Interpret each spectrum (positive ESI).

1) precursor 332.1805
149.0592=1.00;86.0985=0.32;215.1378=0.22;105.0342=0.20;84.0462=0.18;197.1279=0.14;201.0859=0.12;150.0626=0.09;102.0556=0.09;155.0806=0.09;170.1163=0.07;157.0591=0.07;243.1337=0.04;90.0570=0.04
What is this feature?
Ion formula probably C14H26N3O6+. This spectrum alone may not be enough to confirm it. Estimated probability 0.60. It comes off at 0.7 min.
Fragment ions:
102.0556 C4H8NO2+
105.0342 C7H5O+
149.0592 C9H9O2+ (C5H17N3O4 lost)
155.0806 C7H11N2O2+ (C7H15NO4 lost)
197.1279 C10H17N2O2+ (C4H9NO4 lost)
201.0859 C8H13N2O4+ (C6H13NO2 lost)
243.1337 C11H19N2O4+ (C3H7NO2 lost)

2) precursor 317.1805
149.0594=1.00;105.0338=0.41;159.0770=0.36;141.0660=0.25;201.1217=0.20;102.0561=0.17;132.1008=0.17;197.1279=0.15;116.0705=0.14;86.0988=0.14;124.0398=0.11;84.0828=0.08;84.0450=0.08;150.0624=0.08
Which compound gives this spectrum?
Ion formula probably C13H25N4O5+. This spectrum alone may not be enough to confirm it. Estimated probability 0.56. It comes off at 0.8 min.
Fragment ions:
84.0450 C4H6NO+
105.0338 C7H5O+
116.0705 C5H10NO2+
124.0398 C6H6NO2+ (C7H19N3O3 lost)
141.0660 C6H9N2O2+ (C7H16N2O3 lost)
149.0594 C9H9O2+ (C4H16N4O3 lost)
159.0770 C6H11N2O3+ (C7H14N2O2 lost)
197.1279 C10H17N2O2+ (C3H8N2O3 lost)
Chance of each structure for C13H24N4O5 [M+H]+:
Gln-Ala-Val, CC(NC(=O)C(N)CCC(N)=O)C(=O)NC(C(=O)O)C(C)C (0.30)
none of these (0.70)

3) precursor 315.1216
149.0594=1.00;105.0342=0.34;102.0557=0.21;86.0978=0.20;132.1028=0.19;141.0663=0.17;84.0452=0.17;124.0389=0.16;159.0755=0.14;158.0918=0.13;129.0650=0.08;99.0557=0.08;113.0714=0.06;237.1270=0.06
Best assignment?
Low-mass fragments fit 159.0755 C6H11N2O3+, 158.0918 C6H12N3O2+, 113.0714 C5H9N2O+, 99.0557 C4H7N2O+. It comes off at 0.9 min.

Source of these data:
Organism: Homo sapiens
MS platform: maXis
Preparation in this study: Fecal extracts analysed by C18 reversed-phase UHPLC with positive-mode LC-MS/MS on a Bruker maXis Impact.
Treatment: baseline before ketone supplementation
Material: feces
Method: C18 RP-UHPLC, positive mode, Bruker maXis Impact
Time: baseline
Dataset: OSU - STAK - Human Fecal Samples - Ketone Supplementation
Tags: fecal, ketone, human
